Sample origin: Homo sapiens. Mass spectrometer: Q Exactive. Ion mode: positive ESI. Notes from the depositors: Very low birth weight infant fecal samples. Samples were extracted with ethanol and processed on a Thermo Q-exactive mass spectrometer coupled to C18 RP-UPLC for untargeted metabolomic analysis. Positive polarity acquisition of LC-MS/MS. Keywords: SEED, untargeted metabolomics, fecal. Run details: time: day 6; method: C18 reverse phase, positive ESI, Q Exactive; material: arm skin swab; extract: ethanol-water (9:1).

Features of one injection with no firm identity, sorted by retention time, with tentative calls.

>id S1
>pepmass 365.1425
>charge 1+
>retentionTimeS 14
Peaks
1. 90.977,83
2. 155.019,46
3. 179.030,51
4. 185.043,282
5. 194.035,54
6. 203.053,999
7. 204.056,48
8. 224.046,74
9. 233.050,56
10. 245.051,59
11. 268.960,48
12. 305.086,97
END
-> Tentative composition C13H26NaO10+. Another ion of the same compound would help confirm this.
Assigned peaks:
305.086 C10H18NaO9+
245.051 C6H13O10+
233.050 C5H13O10+
203.053 C6H12NaO6+
185.043 C6H10NaO5+
155.019 C3H7O7+

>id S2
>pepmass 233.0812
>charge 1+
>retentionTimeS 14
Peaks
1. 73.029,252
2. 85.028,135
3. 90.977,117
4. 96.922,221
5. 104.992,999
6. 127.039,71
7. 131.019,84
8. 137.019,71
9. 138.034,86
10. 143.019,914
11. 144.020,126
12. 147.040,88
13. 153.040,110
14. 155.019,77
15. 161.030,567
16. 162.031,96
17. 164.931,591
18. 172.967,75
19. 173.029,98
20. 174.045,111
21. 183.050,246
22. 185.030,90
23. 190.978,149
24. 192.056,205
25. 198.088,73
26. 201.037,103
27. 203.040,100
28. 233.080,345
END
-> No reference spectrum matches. No formula scored well. Fragments with one fitting formula: 85.028 C4H5O2+, 73.029 C3H5O2+.

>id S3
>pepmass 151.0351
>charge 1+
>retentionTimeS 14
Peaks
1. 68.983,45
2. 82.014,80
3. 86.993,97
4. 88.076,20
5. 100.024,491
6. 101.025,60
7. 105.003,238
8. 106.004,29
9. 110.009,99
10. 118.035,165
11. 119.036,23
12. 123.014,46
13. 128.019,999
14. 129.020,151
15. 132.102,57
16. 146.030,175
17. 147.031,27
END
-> Probably not a sample metabolite as such: magnesium adduct ion, MgC5H7N2O2+.

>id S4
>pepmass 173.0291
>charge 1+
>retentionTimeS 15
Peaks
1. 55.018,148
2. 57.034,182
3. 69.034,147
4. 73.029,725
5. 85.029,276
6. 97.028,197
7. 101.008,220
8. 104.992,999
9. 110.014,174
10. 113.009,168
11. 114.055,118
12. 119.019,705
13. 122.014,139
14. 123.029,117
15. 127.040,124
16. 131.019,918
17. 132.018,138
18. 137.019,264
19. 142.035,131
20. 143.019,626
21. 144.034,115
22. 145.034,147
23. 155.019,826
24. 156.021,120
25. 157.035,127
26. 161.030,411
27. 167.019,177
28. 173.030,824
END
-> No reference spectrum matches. No formula scored well. Precursor loses H2O to 155.019, CH2O to 143.019, C2H2O to 131.019, C2H4O2 to 113.009. Fragments with one fitting formula: 127.040 C6H7O3+, 57.034 C3H5O+, 55.018 C3H3O+.

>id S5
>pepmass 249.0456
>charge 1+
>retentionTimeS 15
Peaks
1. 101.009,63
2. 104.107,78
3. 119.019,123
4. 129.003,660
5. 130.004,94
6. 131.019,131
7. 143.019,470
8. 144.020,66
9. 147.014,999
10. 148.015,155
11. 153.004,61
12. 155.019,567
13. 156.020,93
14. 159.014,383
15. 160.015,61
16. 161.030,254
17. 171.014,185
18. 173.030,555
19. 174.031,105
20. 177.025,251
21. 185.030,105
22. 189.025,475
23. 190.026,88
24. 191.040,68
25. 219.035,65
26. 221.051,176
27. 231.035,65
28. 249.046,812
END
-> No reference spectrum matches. Ranked ion formulas (unconfirmed): C6H9N4O7+ (81% of fragment height). Precursor loses CO to 221.051, C2H4O2 to 189.025, CH2O2 + H2O to 185.030.

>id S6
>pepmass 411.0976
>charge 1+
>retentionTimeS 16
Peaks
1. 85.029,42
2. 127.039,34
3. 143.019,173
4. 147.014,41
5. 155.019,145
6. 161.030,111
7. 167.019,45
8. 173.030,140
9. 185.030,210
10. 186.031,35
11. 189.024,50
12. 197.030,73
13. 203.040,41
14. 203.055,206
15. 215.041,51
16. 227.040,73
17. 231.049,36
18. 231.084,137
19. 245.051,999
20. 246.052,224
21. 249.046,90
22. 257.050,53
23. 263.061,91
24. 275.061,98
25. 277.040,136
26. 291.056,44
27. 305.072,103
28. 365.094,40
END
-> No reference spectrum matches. Ranked ion formulas (unconfirmed): C16H19N4O7S+ (100% of fragment height).

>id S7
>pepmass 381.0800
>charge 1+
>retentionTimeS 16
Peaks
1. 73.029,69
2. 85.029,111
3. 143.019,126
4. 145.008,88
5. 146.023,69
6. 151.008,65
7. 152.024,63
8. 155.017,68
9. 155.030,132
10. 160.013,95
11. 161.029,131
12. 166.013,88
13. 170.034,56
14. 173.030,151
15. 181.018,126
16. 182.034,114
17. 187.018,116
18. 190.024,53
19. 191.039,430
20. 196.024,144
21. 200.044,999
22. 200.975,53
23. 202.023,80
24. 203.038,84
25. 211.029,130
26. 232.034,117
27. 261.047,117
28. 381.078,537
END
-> Tentative composition C15H18NaO10+. This scan alone may not settle the call.
Assigned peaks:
381.078 precursor
232.034 C10H9NaO5+•
200.044 C10H9NaO3+•
182.034 C10H7NaO2+•
173.030 C3H9O8+
143.019 C2H7O7+
85.029 C4H5O2+
73.029 C3H5O2+

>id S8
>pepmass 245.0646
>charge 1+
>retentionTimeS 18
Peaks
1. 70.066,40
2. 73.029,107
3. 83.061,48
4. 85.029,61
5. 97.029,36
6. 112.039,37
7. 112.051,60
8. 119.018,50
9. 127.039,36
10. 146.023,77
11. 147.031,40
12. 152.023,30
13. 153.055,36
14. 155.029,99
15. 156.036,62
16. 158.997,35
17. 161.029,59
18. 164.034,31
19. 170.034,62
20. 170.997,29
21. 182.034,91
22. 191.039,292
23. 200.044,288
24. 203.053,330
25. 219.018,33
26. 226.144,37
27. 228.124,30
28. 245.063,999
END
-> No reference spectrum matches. No formula scored well. Precursor loses C2H2O to 203.053, CH3NO to 200.044. Fragments with one fitting formula: 153.055 C8H9O3+, 112.039 C5H6NO2+, 85.029 C4H5O2+, 83.061 C4H7N2+, 73.029 C3H5O2+, 70.066 C4H8N+.
